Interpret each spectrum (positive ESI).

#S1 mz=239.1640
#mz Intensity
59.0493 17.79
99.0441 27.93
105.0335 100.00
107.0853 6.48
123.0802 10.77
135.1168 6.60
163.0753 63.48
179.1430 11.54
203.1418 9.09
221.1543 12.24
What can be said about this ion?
Small ions: 135.1168 C10H15+, 107.0853 C8H11+, 59.0493 C3H7O+. No formula scored well. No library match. It comes off at 10.0 min.

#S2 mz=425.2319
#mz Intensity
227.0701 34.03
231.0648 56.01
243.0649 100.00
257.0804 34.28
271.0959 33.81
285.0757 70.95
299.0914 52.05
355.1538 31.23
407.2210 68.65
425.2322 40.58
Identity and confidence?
No formula scored well. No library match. It comes off at 9.9 min.

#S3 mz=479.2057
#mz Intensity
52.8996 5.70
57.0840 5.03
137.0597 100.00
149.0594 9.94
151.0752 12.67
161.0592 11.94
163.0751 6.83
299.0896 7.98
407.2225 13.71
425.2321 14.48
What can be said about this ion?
No formula scored well. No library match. It comes off at 9.8 min.

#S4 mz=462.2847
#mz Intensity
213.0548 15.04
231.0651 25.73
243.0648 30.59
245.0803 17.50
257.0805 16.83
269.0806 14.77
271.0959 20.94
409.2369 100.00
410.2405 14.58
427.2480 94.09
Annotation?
No formula scored well. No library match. It comes off at 10.1 min.

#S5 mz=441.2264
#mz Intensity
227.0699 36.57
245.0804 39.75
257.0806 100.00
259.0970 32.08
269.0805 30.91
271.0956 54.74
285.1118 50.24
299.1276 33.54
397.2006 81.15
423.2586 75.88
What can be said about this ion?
No formula scored well. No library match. It comes off at 10.3 min.

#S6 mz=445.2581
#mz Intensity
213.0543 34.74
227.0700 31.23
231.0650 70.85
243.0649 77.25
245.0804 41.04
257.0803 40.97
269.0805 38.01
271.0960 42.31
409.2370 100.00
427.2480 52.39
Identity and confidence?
No formula scored well. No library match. It comes off at 10.1 min.

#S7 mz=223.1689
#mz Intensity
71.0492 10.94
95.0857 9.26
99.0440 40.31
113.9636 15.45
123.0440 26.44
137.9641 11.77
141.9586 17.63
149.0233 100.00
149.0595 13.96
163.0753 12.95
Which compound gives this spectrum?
Small ions: 95.0857 C7H11+. No formula scored well. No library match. It comes off at 10.0 min.

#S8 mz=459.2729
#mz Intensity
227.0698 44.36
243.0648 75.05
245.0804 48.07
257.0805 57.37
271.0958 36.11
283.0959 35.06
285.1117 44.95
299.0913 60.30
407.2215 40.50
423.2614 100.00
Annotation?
No formula scored well. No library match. It comes off at 10.1 min.

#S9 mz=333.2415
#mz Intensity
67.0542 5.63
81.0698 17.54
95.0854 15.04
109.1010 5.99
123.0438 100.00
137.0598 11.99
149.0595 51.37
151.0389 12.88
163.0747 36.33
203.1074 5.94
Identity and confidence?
Small ions: 109.1010 C8H13+, 95.0854 C7H11+, 81.0698 C6H9+, 67.0542 C5H7+. No formula scored well. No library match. It comes off at 10.3 min.

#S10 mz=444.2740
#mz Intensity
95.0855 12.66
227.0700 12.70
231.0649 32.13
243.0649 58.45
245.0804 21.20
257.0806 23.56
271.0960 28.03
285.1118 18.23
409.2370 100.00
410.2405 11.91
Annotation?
Small ions: 95.0855 C7H11+. No formula scored well. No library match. It comes off at 10.3 min.

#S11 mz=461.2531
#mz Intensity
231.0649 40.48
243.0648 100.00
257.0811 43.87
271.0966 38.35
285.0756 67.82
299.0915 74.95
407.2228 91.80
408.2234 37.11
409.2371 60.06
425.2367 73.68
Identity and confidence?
No formula scored well. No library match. It comes off at 10.0 min.

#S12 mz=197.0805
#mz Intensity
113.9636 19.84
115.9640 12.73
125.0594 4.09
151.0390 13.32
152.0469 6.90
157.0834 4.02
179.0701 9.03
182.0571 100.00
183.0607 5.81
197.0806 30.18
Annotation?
No formula scored well. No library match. It comes off at 9.9 min.

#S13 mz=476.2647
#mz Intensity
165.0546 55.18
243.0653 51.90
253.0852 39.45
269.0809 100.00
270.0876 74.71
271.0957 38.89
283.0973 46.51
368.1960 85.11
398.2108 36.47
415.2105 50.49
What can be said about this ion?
No formula scored well. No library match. It comes off at 10.3 min.

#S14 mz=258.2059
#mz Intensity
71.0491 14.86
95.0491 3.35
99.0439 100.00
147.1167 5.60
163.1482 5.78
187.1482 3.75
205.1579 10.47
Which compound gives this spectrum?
No formula scored well. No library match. It comes off at 10.1 min.

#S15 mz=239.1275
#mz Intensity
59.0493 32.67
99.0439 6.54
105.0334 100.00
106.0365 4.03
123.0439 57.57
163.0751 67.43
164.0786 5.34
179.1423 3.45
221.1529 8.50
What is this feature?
Small ions: 59.0493 C3H7O+. No formula scored well. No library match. It comes off at 10.0 min.

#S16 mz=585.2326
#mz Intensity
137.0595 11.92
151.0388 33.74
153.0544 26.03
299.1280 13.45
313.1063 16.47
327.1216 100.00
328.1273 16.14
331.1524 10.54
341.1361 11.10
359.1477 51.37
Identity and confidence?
No formula scored well. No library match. It comes off at 9.8 min.

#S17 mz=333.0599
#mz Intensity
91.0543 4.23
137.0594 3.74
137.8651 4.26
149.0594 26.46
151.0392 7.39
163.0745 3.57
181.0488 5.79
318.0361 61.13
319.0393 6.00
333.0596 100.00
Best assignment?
Small ions: 91.0543 C7H7+. No formula scored well. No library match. It comes off at 10.1 min.

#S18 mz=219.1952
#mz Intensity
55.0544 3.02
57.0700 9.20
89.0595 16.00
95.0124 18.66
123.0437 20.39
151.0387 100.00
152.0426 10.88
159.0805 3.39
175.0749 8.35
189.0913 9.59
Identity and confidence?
Small ions: 89.0595 C4H9O2+, 57.0700 C4H9+. No formula scored well. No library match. It comes off at 9.7 min.

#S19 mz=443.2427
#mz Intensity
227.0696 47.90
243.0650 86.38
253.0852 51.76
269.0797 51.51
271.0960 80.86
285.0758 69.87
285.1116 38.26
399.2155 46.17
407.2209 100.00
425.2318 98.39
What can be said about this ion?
No formula scored well. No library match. It comes off at 10.2 min.

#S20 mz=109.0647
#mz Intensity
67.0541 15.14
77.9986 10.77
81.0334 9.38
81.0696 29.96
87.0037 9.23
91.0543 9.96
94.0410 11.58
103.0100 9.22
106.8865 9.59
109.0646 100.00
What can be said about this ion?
Small ions: 91.0543 C7H7+, 81.0696 C6H9+, 67.0541 C5H7+. No formula scored well. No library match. It comes off at 9.7 min.

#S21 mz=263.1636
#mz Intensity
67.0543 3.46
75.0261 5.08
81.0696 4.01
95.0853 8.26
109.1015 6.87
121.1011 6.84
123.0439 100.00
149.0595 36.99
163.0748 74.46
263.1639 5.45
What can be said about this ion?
Small ions: 121.1011 C9H13+, 109.1015 C8H13+, 95.0853 C7H11+. No formula scored well. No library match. It comes off at 10.4 min.

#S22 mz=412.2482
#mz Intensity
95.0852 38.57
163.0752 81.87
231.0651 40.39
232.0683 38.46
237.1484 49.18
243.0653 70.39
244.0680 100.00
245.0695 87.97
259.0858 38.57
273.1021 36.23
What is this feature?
Small ions: 95.0852 C7H11+. No formula scored well. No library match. It comes off at 10.3 min.

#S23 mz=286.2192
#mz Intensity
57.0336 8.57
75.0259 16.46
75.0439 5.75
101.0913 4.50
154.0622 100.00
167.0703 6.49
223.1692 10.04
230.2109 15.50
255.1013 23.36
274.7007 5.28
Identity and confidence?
Small ions: 75.0439 C3H7O2+, 57.0336 C3H5O+. No formula scored well. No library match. It comes off at 10.3 min.

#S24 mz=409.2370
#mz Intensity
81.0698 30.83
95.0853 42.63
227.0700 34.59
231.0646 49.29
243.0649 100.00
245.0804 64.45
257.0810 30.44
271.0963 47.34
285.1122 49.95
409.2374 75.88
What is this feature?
Small ions: 95.0853 C7H11+, 81.0698 C6H9+. No formula scored well. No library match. It comes off at 10.2 min.

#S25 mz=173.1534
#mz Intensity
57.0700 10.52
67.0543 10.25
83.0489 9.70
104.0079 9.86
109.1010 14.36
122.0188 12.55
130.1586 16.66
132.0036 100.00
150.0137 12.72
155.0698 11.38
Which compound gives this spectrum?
Small ions: 57.0700 C4H9+. No formula scored well. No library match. It comes off at 10.1 min.

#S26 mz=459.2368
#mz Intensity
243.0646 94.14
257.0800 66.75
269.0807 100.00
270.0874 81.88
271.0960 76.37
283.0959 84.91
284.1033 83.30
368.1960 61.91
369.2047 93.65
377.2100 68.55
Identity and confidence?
No formula scored well. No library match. It comes off at 10.3 min.

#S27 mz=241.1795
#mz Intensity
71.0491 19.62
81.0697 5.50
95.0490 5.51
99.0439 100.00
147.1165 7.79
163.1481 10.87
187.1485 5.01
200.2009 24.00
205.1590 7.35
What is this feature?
Small ions: 163.1481 C12H19+, 81.0697 C6H9+. No formula scored well. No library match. It comes off at 10.1 min.

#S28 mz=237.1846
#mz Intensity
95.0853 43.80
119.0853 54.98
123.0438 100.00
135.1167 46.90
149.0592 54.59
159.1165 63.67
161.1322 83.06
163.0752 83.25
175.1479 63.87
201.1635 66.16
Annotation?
Small ions: 161.1322 C12H17+, 135.1167 C10H15+, 119.0853 C9H11+, 95.0853 C7H11+. No formula scored well. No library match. It comes off at 10.1 min.

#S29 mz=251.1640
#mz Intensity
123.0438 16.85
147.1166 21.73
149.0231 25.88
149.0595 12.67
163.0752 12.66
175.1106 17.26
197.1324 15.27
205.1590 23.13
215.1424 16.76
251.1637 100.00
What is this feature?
Small ions: 147.1166 C11H15+. No formula scored well. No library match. It comes off at 10.2 min.

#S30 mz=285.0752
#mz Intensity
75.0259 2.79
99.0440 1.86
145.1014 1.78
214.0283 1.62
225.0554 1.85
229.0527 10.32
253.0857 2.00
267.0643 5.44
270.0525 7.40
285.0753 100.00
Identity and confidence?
Small ions: 145.1014 C11H13+. No formula scored well. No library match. It comes off at 9.9 min.

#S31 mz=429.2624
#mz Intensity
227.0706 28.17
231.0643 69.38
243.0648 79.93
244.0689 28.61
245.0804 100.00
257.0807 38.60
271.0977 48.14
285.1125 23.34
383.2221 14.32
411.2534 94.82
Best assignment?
No formula scored well. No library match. It comes off at 10.4 min.

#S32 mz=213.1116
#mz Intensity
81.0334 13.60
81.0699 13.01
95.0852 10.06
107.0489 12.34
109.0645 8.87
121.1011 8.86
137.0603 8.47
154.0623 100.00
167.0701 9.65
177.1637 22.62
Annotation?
Small ions: 121.1011 C9H13+, 81.0699 C6H9+. No formula scored well. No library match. It comes off at 9.7 min.

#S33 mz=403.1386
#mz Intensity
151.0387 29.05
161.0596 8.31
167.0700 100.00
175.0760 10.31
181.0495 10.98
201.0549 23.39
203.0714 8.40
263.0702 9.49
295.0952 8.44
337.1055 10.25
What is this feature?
No formula scored well. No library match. It comes off at 9.7 min.

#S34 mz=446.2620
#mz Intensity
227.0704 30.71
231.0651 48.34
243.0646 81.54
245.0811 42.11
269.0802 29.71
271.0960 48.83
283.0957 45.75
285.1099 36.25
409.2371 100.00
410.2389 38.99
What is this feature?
C26H37O6+; most likely C26H36O6 as [M+H]+. No structure assigned. The selected precursor is its M+1 isotope peak. Confidence 0.78. It comes off at 9.9 min.

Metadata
Listed for the study as a whole: Bacteria, Fungi
Acquired on: Q Exactive Plus
Study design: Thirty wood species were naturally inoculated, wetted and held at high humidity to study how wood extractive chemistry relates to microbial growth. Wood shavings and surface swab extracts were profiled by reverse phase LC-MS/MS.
Material: wood shavings extract
Method: reverse phase LC-MS/MS, Q Exactive Plus
Extract: 50% methanol soak
Title: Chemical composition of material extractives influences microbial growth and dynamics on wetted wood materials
